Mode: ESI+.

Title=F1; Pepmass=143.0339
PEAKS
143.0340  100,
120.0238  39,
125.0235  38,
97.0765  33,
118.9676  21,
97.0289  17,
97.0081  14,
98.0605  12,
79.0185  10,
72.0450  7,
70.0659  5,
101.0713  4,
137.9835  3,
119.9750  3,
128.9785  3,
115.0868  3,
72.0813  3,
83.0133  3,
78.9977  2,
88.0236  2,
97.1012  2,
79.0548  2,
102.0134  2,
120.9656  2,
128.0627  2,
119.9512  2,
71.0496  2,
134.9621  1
Losses from the precursor: H2O to 125.0235, CH2O2 to 97.0289, CH2O2 + H2O to 79.0185. Fragments with one fitting formula: 125.0235 C6H5O3+, 97.0289 C5H5O2+, 83.0133 C4H3O2+, 79.0185 C5H3O+. Retention time: 343 s.

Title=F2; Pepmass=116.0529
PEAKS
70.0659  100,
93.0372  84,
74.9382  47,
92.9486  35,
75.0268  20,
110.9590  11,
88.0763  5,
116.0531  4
Best ion formula, uncertain: C5H10NS+. The call may need more than this one scan. Much of the strong signal is not assigned to this ion. Retention time: 354 s.

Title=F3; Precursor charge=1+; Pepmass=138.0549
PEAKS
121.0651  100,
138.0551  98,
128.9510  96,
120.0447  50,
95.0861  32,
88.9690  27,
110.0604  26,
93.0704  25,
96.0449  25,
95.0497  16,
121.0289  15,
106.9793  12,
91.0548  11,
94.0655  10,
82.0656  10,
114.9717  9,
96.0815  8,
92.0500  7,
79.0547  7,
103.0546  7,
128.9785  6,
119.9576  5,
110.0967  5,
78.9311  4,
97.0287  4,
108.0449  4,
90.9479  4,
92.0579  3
Composition C7H8NO2+; not identified further. Retention time: 347 s.

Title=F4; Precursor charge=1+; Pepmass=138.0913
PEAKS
138.0913  100 C8H12NO+ precursor,
128.9509  94,
121.0651  93 C8H9O+ loss of NH3,
120.0447  44,
95.0860  36 C7H11+ loss of HNCO,
93.0704  27 C7H9+ loss of CH3NO,
110.0605  24 C6H8NO+ loss of C2H4,
88.9691  23,
96.0449  23 C5H6NO+ loss of C3H6,
95.0497  17 C6H7O+ loss of C2H5N,
94.0656  14 C6H8N+ loss of C2H4O,
106.9793  12,
121.0287  11,
91.0546  11 C7H7+ loss of CH5NO,
114.9718  9,
82.0657  9 C5H8N+ loss of C3H4O,
103.0545  9 C8H7+ loss of H2O + NH3,
79.0547  7 C6H7+ loss of C2H5NO,
90.9481  6,
96.0810  6 C6H10N+ loss of C2H2O,
108.0446  5 C6H6NO+ loss of C2H6,
120.0811  5 C8H10N+ loss of H2O,
119.9570  5,
78.9312  5,
110.0971  5 C7H12N+ loss of CO,
70.9586  4,
92.0499  4 C6H6N+ loss of C2H6O,
92.0581  4
Composition C8H12NO+; not identified further. Retention time: 346 s.

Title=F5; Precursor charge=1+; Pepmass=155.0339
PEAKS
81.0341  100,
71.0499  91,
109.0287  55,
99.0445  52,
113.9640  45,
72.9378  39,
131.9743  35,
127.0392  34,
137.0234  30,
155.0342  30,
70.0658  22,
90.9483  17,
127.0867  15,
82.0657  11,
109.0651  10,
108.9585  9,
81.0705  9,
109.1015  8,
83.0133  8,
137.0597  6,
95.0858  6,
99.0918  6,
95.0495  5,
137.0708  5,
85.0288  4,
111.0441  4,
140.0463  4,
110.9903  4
Losses from the precursor: H2O to 137.0234, CO to 127.0392, CH2O2 to 109.0287, C2H2O3 to 81.0341. Fragments with one fitting formula: 127.0392 C6H7O3+, 109.0287 C6H5O2+, 99.0445 C5H7O2+, 95.0495 C6H7O+, 83.0133 C4H3O2+, 81.0341 C5H5O+, 71.0499 C4H7O+. Retention time: 348 s.

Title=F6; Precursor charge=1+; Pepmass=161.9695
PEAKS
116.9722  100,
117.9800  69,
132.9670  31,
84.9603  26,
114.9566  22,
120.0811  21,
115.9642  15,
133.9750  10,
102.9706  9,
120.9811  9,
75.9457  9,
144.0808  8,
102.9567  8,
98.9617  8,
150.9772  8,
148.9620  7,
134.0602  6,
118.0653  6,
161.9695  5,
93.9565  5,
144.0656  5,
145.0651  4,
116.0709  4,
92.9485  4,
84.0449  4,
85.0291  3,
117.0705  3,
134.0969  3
Likely inorganic or metal-containing ion. Retention time: 347 s.

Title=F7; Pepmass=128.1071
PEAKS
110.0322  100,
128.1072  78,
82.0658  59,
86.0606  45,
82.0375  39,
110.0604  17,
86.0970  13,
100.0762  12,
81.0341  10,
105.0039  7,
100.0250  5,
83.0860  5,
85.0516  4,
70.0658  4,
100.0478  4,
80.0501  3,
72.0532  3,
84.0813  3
Best ion formula, uncertain: C7H14NO+. Retention time: 344 s.

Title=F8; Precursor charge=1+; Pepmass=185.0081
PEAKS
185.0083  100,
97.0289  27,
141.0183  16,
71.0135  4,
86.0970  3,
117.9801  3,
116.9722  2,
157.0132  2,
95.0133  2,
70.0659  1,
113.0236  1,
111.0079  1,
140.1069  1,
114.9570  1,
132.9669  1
Losses from the precursor: CO2 to 141.0183. Fragments with one fitting formula: 97.0289 C5H5O2+, 95.0133 C5H3O2+. Retention time: 352 s.

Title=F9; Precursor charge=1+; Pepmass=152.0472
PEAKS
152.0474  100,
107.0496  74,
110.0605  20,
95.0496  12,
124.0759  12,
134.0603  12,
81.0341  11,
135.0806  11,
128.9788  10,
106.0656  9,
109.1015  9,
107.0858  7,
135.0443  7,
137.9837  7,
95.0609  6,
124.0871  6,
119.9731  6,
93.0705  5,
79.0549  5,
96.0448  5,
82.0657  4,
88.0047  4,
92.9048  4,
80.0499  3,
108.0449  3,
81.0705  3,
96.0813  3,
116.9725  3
Best ion formula, uncertain: C6H11KNO+. Another ion of the same compound would help confirm this. Retention time: 348 s.

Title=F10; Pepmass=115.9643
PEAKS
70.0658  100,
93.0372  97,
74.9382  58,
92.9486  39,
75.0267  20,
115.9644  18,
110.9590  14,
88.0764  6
Likely inorganic or metal-containing ion. Retention time: 353 s.

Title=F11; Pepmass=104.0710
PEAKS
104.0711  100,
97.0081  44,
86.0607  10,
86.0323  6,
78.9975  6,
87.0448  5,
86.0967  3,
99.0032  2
C4H10NO2+; most likely C4H9NO2 as [M+H]+. No structure assigned. Retention time: 351 s.

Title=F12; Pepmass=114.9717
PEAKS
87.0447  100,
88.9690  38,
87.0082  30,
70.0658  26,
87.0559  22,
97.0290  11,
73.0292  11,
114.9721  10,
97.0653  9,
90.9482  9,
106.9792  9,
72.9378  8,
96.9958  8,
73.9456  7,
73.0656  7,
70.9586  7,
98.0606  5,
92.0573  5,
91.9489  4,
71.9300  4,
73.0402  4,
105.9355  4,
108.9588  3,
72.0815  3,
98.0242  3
Likely inorganic or metal-containing ion. A better scan would help confirm this. Retention time: 341 s.

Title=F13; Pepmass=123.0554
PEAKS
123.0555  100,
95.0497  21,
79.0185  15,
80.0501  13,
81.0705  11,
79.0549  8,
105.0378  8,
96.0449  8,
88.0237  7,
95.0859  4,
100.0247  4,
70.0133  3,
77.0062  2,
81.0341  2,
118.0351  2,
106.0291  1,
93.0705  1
Composition C6H7N2O+; not identified further. Retention time: 345 s.

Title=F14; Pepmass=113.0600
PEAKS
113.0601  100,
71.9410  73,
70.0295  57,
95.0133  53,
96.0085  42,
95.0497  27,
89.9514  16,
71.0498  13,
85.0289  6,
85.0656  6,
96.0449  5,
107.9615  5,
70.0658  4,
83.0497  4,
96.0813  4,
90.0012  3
Composition C6H9O2+; not identified further. A better scan would help confirm this. Retention time: 344 s.

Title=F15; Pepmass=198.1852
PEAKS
156.1749  100 C10H22N+ loss of C2H2O,
83.0862  71 C6H11+ loss of C6H13NO,
174.9852  58,
198.1857  49 C12H24NO+ precursor,
97.1016  28 C7H13+ loss of C5H11NO,
70.0659  13 C4H8N+ loss of C8H16O,
86.0606  11 C4H8NO+ loss of C8H16,
152.1074  11,
174.9716  10,
72.0815  10 C4H10N+ loss of C8H14O,
95.0610  9,
170.1381  8,
111.0446  8,
72.0452  7 C3H6NO+ loss of C9H18,
71.0694  7,
73.0847  6,
152.0705  6,
115.9643  6,
133.9753  5,
170.1177  5,
114.0553  5,
86.0171  4
C12H24NO+; most likely C12H23NO as [M+H]+. No structure assigned. A better scan would help confirm this. Retention time: 346 s.

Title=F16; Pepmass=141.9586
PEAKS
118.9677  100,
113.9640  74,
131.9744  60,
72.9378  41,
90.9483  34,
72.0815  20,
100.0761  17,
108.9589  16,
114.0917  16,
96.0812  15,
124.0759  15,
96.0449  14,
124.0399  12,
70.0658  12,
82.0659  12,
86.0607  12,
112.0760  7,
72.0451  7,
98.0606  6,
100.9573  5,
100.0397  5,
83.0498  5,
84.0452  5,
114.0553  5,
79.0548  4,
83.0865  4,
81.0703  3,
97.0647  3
Likely chromium adduct ion: CrC2H4NO3+. Retention time: 342 s.

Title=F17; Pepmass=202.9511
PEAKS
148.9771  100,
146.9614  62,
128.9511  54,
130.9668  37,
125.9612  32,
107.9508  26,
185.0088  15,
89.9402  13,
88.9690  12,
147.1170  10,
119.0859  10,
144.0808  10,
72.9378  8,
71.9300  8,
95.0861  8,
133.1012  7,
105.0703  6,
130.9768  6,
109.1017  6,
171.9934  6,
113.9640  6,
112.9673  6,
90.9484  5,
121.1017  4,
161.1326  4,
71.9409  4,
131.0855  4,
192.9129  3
Likely inorganic or metal-containing ion. Retention time: 354 s.

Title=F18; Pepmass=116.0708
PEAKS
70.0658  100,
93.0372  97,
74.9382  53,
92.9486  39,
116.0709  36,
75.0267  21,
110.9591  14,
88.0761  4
Likely Proline, O=C(O)C1CCCN1 (C5H9NO2, [M+H]+). Much of the strong signal is not assigned to this ion. Retention time: 350 s.

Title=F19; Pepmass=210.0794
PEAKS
210.0792  100 C7H16NO4S+ precursor,
123.0114  11 C3H7O3S+ loss of C4H9NO,
88.0762  8 C4H10NO+ loss of C3H6O3S,
151.0753  7,
164.1070  4,
151.0388  3,
70.0658  3 C4H8N+ loss of C3H8O4S,
192.1019  3,
186.9523  2,
100.0760  2 C5H10NO+ loss of C2H6O3S,
95.0860  2 C7H11+ loss of H5NO4S,
95.0494  2 C6H7O+ loss of CH9NO3S,
91.0546  2 C7H7+ loss of H9NO4S,
151.0858  1,
136.0752  1,
123.0439  1 C7H7O2+ loss of H9NO2S,
150.0547  1,
91.0215  1 C3H7OS+ loss of C4H9NO3,
81.0340  1 C5H5O+ loss of C2H11NO3S,
168.1018  1,
159.9428  1
[M+H]+ of C7H15NO4S; probably 3[N-Morpholino]propane sulfonic acid, O=S(=O)(O)CCCN1CCOCC1 or a near isomer. Retention time: 341 s.
Possible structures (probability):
- 3[N-Morpholino]propane sulfonic acid, O=S(=O)(O)CCCN1CCOCC1 as [M+H]+ 0.17
- 3-[bis(2-hydroxyethyl)amino]propane-1-sulfonic acid, O=S(=O)(O)CCCN(CCO)CCO as [M+H-H2O]+ 0.06
- none of these 0.77

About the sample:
MS platform: Q Exactive
Study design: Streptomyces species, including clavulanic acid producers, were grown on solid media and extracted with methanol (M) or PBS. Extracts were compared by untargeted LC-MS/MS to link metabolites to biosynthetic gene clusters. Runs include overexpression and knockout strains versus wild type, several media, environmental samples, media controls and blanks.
Run type: blank
Project: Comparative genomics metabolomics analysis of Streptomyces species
